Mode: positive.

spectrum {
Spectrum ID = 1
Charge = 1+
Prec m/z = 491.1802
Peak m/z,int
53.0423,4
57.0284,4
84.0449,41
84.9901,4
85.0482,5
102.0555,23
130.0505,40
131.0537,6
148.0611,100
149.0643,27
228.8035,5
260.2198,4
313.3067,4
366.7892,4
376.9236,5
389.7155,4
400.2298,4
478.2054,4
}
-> Unassigned. RT 6.2 min. CE 35.

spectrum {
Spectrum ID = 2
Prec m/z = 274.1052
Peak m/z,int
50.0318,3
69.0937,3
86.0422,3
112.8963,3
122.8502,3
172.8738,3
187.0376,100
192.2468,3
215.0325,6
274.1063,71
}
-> [M+K]+ of C10H21NO5, probably C[N+](C)(C)C(CCOCC(O)CO)C(=O)[O-]. Another ion of the same compound would help confirm this. RT 5.8 min. CE 35.
Annotated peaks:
274.1063 precursor
215.0325 C7H12KO5+ from *C(CCOCC(O)CO)C(=O)[O-]
187.0376 C6H12KO4+ (loss of C4H9NO)

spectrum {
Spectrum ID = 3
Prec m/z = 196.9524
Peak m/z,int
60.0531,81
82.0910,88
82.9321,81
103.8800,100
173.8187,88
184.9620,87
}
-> Likely inorganic or metal-containing ion. RT 5.8 min. CE 35.

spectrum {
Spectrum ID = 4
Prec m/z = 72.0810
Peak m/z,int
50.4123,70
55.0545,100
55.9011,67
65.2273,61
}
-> Composition C4H10N+; not identified further. May be an in-source fragment. Some main peaks are unassigned, so the spectrum may be mixed. RT 5.6 min. CE 35.

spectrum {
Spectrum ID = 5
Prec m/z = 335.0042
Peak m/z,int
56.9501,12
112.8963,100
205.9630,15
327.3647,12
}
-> Likely inorganic or metal-containing ion. RT 6.0 min. CE 35.

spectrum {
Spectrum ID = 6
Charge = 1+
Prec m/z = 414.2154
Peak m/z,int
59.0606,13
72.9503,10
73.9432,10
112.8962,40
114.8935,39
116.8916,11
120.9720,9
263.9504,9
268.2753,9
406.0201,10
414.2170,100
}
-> Ion formula probably C21H33KN3O3+. Another ion of the same compound would help confirm this. The spectrum may be mixed. RT 5.4 min. CE 35.

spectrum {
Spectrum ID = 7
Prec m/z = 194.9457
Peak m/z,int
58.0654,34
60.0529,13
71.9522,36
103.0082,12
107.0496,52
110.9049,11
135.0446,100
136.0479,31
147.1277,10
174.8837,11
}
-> Unassigned. RT 5.9 min. CE 35.

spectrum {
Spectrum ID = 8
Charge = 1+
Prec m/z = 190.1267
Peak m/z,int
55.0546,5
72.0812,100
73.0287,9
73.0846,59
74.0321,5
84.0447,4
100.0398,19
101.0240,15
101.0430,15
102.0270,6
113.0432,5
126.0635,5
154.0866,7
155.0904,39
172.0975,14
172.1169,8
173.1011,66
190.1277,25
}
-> Composition C8H17N2O3+; not identified further. The selected precursor is its M+1 isotope peak. RT 6.4 min. CE 35.

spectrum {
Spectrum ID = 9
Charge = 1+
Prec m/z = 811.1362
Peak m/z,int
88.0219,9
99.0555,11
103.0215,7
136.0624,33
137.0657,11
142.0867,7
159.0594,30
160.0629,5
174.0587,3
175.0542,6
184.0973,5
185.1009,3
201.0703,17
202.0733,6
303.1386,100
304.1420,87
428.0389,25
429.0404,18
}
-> [M+H]+ of C23H38N7O17P3S, probably Acetyl-CoA, CC(=O)SCCNC(=O)CCNC(=O)C(O)C(C)(C)COP(=O)(O)OP(=O)(O)OCC1OC(n2cnc3c(N)ncnc32)C(O)C1OP(=O)(O)O. The selected precursor is its M+1 isotope peak. RT 6.0 min. CE 35.

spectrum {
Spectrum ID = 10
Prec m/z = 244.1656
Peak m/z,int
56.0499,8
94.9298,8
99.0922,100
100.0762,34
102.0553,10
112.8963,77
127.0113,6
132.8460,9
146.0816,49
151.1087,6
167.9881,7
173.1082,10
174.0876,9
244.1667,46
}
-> Unknown. RT 5.6 min. CE 35.

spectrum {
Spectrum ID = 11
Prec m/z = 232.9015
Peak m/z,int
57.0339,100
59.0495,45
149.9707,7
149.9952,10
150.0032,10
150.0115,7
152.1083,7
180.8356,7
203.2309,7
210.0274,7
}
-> No annotation. The spectrum may be mixed. RT 5.9 min. CE 35.

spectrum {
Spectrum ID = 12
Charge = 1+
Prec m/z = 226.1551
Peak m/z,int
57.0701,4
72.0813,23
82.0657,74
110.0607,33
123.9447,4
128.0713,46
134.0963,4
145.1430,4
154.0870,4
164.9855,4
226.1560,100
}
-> Ion formula probably C11H20N3O2+. RT 6.4 min. CE 35.
Annotated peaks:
226.1560 precursor
154.0870 C8H12NO2+ (loss of C3H8N2)
134.0963 C9H12N+ (loss of C2H8N2O2)
128.0713 C6H10NO2+ (loss of C5H10N2)
110.0607 C6H8NO+
82.0657 C5H8N+
72.0813 C4H10N+
57.0701 C4H9+
Candidates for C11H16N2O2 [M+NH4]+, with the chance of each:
Pilocarpine, CCC1C(=O)OCC1Cc1cncn1C, p=10%
none of these, p=90%

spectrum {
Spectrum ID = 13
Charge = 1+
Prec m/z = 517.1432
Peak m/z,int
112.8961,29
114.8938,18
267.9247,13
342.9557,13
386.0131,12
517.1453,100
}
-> Ion formula probably C19H30KN2O12+. Another ion of the same compound would help confirm this. RT 5.5 min. CE 35.

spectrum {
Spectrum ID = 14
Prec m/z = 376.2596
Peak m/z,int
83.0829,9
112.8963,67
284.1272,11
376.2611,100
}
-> Ion formula probably C21H34N3O3+. Another ion of the same compound would help confirm this. RT 5.4 min. CE 35.

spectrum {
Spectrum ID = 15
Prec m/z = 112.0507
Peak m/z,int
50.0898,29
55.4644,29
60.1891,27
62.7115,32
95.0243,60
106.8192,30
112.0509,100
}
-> Composition C4H6N3O+; not identified further. This scan alone may not settle the call. RT 5.4 min. CE 35.

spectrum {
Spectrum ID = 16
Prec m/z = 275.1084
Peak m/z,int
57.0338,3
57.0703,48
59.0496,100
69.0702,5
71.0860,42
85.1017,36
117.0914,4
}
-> Ion formula probably C13H17NNaO4+. The selected precursor is its M+1 isotope peak. The spectrum may be mixed. RT 5.9 min. CE 35.

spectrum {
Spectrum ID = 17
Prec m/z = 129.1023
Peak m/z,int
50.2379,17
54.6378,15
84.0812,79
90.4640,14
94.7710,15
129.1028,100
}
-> C6H13N2O+; most likely C6H12N2O as [M+H]+. No structure assigned. This scan alone may not settle the call. RT 5.6 min. CE 35.
Annotated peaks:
129.1028 precursor
84.0812 C5H10N+ (loss of CH3NO)
Candidates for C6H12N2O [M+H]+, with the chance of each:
NC1CCCCNC1=O, p=30%
Nipecotamide, NC(=O)C1CCCNC1, p=8%
Piperidine-2-carboxamide, NC(=O)C1CCCCN1, p=3%
none of these, p=59%

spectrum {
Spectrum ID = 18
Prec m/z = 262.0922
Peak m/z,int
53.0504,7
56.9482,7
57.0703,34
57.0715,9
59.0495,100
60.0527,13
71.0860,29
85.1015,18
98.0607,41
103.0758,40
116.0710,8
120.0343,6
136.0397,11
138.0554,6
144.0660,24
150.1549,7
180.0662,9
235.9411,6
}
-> [M+H]+ of C10H15NO7, probably 2-(3-carboxypropanoylamino)hexanedioic acid, O=C(O)CCCC(NC(=O)CCC(=O)O)C(=O)O. Likely class: Carboxylic acids and derivatives. The spectrum may be mixed. RT 6.1 min. CE 35.
Annotated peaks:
180.0662 C9H10NO3+ (loss of CH6O4)
144.0660 C6H10NO3+
138.0554 C7H8NO2+
136.0397 C7H6NO2+
116.0710 C5H10NO2+
103.0758 C5H11O2+
98.0607 C5H8NO+
85.1015 C6H13+
71.0860 C5H11+
59.0495 C3H7O+
57.0703 C4H9+
Candidates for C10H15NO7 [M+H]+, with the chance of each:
2-(3-carboxypropanoylamino)hexanedioic acid, O=C(O)CCCC(NC(=O)CCC(=O)O)C(=O)O, p=73%
none of these, p=27%

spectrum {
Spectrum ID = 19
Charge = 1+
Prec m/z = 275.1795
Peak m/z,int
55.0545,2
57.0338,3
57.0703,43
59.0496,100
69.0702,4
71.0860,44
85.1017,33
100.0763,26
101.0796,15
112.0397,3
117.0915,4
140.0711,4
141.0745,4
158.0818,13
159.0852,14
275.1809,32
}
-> C12H24N3O4+; most likely C12H23N3O4 as [M+H]+. No structure assigned. The selected precursor is its M+1 isotope peak. The spectrum may be mixed. RT 6.4 min. CE 35.

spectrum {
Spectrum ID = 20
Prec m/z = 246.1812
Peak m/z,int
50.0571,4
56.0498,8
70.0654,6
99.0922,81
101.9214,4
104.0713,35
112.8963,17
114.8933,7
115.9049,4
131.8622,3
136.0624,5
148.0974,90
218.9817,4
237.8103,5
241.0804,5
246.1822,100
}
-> Ion formula probably C11H24N3O3+. Another ion of the same compound would help confirm this. RT 5.9 min. CE 35.
Annotated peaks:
246.1822 precursor
148.0974 C6H14NO3+ (loss of C5H10N2)
104.0713 C4H10NO2+
99.0922 C5H11N2+
70.0654 C4H8N+
56.0498 C3H6N+

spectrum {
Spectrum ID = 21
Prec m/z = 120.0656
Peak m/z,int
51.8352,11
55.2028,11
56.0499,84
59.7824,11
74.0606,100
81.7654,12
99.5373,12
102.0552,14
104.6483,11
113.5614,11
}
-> C4H10NO3+; most likely C4H9NO3 as [M+H]+. No structure assigned. Likely class: Carboxylic acids and derivatives. RT 6.3 min. CE 35.
Annotated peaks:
102.0552 C4H8NO2+ (loss of H2O)
74.0606 C3H8NO+ (loss of CH2O2)
56.0499 C3H6N+ (loss of CH2O2 + H2O)
Candidates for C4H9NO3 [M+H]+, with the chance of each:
threonine, CC(O)C(N)C(=O)O, p=16%
none of these, p=84%

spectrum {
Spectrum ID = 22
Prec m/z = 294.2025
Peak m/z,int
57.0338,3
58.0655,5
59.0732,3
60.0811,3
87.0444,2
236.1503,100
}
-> Formula candidates: C12H28N3O5+, score 0.86. Top candidate: [M+H]+ of C12H27N3O5. If C12H28N3O5+: main product ions: 236.1503 C10H22NO5+, 58.0655 C3H8N+. RT 5.9 min. CE 35.

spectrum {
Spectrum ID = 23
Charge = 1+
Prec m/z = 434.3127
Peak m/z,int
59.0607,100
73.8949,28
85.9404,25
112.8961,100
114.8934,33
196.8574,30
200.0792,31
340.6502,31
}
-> Ion formula probably C23H40N5O3+. Another ion of the same compound would help confirm this. Some main peaks are unassigned, so the spectrum may be mixed. RT 5.5 min. CE 35.

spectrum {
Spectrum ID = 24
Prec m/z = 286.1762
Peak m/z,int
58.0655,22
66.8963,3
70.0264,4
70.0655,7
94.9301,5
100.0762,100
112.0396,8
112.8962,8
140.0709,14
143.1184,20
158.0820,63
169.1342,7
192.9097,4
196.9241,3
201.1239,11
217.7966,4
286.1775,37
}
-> Ion formula probably C13H24N3O4+. Another ion of the same compound would help confirm this. RT 5.5 min. CE 35.
Annotated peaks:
286.1775 precursor
201.1239 C9H17N2O3+ (loss of C4H7NO)
169.1342 C9H17N2O+
158.0820 C7H12NO3+
143.1184 C7H15N2O+
140.0709 C7H10NO2+
112.0396 C5H6NO2+
100.0762 C5H10NO+
70.0655 C4H8N+
58.0655 C3H8N+

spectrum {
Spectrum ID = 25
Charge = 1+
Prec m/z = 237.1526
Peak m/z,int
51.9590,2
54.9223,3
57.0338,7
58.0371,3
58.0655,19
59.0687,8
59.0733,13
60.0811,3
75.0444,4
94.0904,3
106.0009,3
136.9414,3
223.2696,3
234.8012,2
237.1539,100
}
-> Composition C10H22NO5+; not identified further. The selected precursor is its M+1 isotope peak. RT 5.9 min. CE 35.

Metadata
Organism: Vibrio cholerae
MS platform: Thermo Fusion Orbitrap
Strain: N16961 background
Material: bacterial cells
Method: hilic pos
Run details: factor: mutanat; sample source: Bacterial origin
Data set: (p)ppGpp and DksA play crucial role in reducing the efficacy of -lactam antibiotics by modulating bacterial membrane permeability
